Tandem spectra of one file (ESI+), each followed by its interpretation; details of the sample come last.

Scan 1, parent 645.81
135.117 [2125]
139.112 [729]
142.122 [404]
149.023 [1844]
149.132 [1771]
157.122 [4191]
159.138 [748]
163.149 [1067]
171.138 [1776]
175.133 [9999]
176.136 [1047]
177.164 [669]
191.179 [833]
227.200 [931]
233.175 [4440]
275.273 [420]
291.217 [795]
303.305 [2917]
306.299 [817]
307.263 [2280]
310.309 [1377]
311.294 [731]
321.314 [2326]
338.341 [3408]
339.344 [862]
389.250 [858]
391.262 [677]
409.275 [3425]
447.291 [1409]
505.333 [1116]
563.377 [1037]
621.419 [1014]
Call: Small ions: 163.149 C12H19+, 135.117 C10H15+. Elutes at 2881 s.

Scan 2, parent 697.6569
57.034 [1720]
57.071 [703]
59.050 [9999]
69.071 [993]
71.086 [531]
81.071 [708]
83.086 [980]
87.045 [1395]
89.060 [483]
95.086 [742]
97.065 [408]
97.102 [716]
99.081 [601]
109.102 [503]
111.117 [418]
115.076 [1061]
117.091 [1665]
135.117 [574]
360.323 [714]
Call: Small ions: 135.117 C10H15+, 117.091 C6H13O2+, 115.076 C6H11O2+, 109.102 C8H13+, 99.081 C6H11O+, 97.102 C7H13+, 95.086 C7H11+, 87.045 C4H7O2+, 83.086 C6H11+, 81.071 C6H9+, 71.086 C5H11+, 69.071 C5H9+, 59.050 C3H7O+, 57.071 C4H9+, 57.034 C3H5O+. Elutes at 2882 s.

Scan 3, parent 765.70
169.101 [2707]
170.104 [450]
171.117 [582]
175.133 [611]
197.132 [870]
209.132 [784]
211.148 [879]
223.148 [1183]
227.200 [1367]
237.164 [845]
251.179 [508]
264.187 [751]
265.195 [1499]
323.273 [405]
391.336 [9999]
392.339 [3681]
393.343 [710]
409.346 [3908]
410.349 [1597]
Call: Small ions: 171.117 C13H15+, 169.101 C13H13+. Elutes at 2884 s.

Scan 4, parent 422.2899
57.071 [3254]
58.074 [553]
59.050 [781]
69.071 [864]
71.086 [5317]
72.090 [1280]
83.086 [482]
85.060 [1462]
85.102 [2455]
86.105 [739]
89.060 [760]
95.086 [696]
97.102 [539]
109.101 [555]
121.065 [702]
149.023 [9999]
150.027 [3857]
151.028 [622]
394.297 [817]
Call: Small ions: 121.065 C8H9O+, 109.101 C8H13+, 97.102 C7H13+, 95.086 C7H11+, 89.060 C4H9O2+, 85.102 C6H13+, 71.086 C5H11+, 69.071 C5H9+, 59.050 C3H7O+, 57.071 C4H9+. Elutes at 2887 s.

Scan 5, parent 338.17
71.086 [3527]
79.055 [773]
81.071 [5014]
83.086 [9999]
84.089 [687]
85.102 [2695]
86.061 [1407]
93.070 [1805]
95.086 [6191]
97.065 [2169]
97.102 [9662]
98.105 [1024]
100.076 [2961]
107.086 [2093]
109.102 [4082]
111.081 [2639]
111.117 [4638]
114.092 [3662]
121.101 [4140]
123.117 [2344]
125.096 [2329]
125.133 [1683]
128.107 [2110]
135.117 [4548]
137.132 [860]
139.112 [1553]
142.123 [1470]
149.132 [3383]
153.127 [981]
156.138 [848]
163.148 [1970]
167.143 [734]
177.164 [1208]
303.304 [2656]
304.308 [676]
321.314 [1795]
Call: Small ions: 149.132 C11H17+, 137.132 C10H17+, 135.117 C10H15+, 125.133 C9H17+, 123.117 C9H15+, 121.101 C9H13+, 114.092 C6H12NO+, 111.117 C8H15+, 111.081 C7H11O+, 109.102 C8H13+, 107.086 C8H11+, 100.076 C5H10NO+, 97.102 C7H13+, 97.065 C6H9O+, 95.086 C7H11+, 93.070 C7H9+, 86.061 C4H8NO+, 85.102 C6H13+, 83.086 C6H11+, 81.071 C6H9+, 79.055 C6H7+, 71.086 C5H11+. Elutes at 2888 s.

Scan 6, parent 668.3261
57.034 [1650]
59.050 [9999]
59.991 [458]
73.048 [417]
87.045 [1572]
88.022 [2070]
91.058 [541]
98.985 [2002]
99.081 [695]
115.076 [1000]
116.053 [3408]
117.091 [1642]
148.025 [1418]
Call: Small ions: 117.091 C6H13O2+, 115.076 C6H11O2+, 99.081 C6H11O+, 87.045 C4H7O2+, 59.050 C3H7O+, 57.034 C3H5O+. Elutes at 2888 s.

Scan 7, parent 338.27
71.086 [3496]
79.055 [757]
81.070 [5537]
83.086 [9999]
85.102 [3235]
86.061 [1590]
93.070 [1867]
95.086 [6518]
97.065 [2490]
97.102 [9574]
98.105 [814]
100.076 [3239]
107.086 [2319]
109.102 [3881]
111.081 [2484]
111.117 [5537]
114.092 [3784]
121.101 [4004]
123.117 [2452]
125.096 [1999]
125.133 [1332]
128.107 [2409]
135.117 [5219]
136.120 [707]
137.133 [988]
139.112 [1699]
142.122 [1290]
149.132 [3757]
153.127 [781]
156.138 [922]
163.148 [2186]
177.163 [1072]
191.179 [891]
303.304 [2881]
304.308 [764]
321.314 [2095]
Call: Small ions: 137.133 C10H17+, 135.117 C10H15+, 125.133 C9H17+, 125.096 C8H13O+, 123.117 C9H15+, 121.101 C9H13+, 114.092 C6H12NO+, 111.117 C8H15+, 111.081 C7H11O+, 109.102 C8H13+, 107.086 C8H11+, 100.076 C5H10NO+, 97.102 C7H13+, 97.065 C6H9O+, 95.086 C7H11+, 93.070 C7H9+, 86.061 C4H8NO+, 85.102 C6H13+, 83.086 C6H11+, 81.070 C6H9+, 79.055 C6H7+, 71.086 C5H11+. Elutes at 2889 s.

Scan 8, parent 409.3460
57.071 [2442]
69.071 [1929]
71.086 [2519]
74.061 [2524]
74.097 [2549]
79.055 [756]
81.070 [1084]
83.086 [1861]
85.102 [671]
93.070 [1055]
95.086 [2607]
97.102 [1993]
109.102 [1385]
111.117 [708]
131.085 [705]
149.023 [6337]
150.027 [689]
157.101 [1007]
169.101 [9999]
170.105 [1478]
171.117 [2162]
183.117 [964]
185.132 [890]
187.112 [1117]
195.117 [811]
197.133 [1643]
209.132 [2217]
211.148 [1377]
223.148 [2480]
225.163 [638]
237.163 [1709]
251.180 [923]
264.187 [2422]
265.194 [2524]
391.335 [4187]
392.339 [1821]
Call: Small ions: 171.117 C13H15+, 157.101 C12H13+, 111.117 C8H15+, 109.102 C8H13+, 97.102 C7H13+, 95.086 C7H11+, 93.070 C7H9+, 85.102 C6H13+, 83.086 C6H11+, 81.070 C6H9+, 79.055 C6H7+, 74.097 C4H12N+, 74.061 C3H8NO+, 71.086 C5H11+, 69.071 C5H9+, 57.071 C4H9+. Elutes at 2890 s.

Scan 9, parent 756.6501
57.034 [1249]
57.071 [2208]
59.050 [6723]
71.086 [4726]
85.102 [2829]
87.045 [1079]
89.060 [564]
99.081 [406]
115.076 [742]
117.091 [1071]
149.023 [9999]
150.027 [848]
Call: Small ions: 117.091 C6H13O2+, 115.076 C6H11O2+, 89.060 C4H9O2+, 87.045 C4H7O2+, 85.102 C6H13+, 71.086 C5H11+, 59.050 C3H7O+, 57.071 C4H9+, 57.034 C3H5O+. Elutes at 2890 s.

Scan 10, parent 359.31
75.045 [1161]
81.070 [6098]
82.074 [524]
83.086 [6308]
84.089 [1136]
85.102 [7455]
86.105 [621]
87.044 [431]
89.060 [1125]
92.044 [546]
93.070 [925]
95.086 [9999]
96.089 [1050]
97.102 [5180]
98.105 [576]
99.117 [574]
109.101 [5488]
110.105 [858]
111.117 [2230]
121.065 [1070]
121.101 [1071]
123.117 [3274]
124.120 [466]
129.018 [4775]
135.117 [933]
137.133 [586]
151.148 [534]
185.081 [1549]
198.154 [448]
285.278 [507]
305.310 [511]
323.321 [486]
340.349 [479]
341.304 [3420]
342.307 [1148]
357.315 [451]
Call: Small ions: 151.148 C11H19+, 137.133 C10H17+, 123.117 C9H15+, 121.101 C9H13+, 111.117 C8H15+, 109.101 C8H13+, 99.117 C7H15+, 97.102 C7H13+, 95.086 C7H11+, 93.070 C7H9+, 89.060 C4H9O2+, 85.102 C6H13+, 83.086 C6H11+, 81.070 C6H9+, 75.045 C3H7O2+. Elutes at 2890 s.

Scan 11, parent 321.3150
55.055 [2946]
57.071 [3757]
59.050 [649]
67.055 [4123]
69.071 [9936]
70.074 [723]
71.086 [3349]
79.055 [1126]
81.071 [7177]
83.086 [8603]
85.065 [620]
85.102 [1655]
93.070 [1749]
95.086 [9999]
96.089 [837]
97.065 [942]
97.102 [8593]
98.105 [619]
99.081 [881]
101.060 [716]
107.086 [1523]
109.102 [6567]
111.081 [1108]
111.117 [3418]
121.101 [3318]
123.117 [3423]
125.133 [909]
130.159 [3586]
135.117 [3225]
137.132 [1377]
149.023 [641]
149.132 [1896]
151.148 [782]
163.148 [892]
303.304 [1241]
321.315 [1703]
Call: Small ions: 163.148 C12H19+, 151.148 C11H19+, 149.132 C11H17+, 137.132 C10H17+, 135.117 C10H15+, 125.133 C9H17+, 123.117 C9H15+, 121.101 C9H13+, 111.117 C8H15+, 111.081 C7H11O+, 109.102 C8H13+, 107.086 C8H11+, 101.060 C5H9O2+, 99.081 C6H11O+, 97.102 C7H13+, 97.065 C6H9O+, 95.086 C7H11+, 93.070 C7H9+, 85.102 C6H13+, 85.065 C5H9O+, 83.086 C6H11+, 81.071 C6H9+, 79.055 C6H7+, 71.086 C5H11+, 69.071 C5H9+, 67.055 C5H7+, 59.050 C3H7O+, 57.071 C4H9+, 55.055 C4H7+. Elutes at 2891 s.

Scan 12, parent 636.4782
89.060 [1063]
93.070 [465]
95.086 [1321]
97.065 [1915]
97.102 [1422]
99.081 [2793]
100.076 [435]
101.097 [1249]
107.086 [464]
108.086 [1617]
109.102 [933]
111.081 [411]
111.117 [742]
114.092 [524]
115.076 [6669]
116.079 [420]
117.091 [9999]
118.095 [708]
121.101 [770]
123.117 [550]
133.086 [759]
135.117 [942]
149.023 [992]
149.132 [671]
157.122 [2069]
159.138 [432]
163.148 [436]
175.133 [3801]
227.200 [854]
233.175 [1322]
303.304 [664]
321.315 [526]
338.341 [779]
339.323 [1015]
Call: Small ions: 149.132 C11H17+, 135.117 C10H15+, 123.117 C9H15+, 121.101 C9H13+, 117.091 C6H13O2+, 115.076 C6H11O2+, 114.092 C6H12NO+, 111.117 C8H15+, 109.102 C8H13+, 101.097 C6H13O+, 99.081 C6H11O+, 97.102 C7H13+, 97.065 C6H9O+, 95.086 C7H11+, 89.060 C4H9O2+. Elutes at 2891 s.

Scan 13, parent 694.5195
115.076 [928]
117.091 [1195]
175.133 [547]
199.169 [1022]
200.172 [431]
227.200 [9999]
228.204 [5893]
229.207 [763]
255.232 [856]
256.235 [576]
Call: Small ions: 117.091 C6H13O2+, 115.076 C6H11O2+. Elutes at 2892 s.

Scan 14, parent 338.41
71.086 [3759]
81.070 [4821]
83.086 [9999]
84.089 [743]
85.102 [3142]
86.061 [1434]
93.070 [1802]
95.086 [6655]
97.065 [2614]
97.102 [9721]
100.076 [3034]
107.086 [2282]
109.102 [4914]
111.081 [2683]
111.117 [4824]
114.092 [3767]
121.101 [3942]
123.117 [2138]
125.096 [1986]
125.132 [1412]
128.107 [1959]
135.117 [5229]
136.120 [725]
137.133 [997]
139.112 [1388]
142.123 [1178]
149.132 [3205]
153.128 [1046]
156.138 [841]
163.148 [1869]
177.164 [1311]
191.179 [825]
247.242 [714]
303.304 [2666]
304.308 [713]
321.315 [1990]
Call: Small ions: 137.133 C10H17+, 135.117 C10H15+, 128.107 C7H14NO+, 125.132 C9H17+, 123.117 C9H15+, 121.101 C9H13+, 114.092 C6H12NO+, 111.117 C8H15+, 111.081 C7H11O+, 109.102 C8H13+, 107.086 C8H11+, 100.076 C5H10NO+, 97.102 C7H13+, 97.065 C6H9O+, 95.086 C7H11+, 93.070 C7H9+, 86.061 C4H8NO+, 85.102 C6H13+, 83.086 C6H11+, 81.070 C6H9+, 71.086 C5H11+. Elutes at 2892 s.

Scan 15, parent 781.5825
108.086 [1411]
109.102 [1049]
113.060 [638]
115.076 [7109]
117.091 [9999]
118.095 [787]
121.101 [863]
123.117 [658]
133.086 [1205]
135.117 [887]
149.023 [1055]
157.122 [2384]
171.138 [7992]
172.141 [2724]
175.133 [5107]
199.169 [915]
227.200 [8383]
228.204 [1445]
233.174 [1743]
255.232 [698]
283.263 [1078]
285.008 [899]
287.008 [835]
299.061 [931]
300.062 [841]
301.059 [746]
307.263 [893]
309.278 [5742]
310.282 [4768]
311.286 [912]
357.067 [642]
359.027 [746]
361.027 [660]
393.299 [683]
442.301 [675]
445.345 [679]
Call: Small ions: 135.117 C10H15+, 123.117 C9H15+, 121.101 C9H13+, 117.091 C6H13O2+, 115.076 C6H11O2+, 113.060 C6H9O2+, 109.102 C8H13+. Elutes at 2894 s.

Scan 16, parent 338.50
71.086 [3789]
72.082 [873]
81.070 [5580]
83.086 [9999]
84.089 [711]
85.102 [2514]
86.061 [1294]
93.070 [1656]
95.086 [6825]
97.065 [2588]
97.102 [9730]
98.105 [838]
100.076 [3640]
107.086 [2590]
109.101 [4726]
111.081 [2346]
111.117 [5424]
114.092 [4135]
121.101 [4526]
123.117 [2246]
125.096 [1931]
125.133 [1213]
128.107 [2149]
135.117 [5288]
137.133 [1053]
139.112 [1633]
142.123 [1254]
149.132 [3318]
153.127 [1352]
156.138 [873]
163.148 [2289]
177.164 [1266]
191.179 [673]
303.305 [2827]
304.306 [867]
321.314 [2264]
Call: Small ions: 137.133 C10H17+, 135.117 C10H15+, 125.133 C9H17+, 123.117 C9H15+, 121.101 C9H13+, 111.117 C8H15+, 111.081 C7H11O+, 109.101 C8H13+, 107.086 C8H11+, 100.076 C5H10NO+, 97.102 C7H13+, 97.065 C6H9O+, 95.086 C7H11+, 93.070 C7H9+, 86.061 C4H8NO+, 85.102 C6H13+, 83.086 C6H11+, 81.070 C6H9+, 72.082 C4H10N+, 71.086 C5H11+. Elutes at 2895 s.

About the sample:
Species: Theonella swinhoei
Acquired on: Q Exactive
Preparation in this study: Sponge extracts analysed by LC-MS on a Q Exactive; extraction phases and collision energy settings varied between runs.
Data set: Theonella swinhoei (white chemotype)
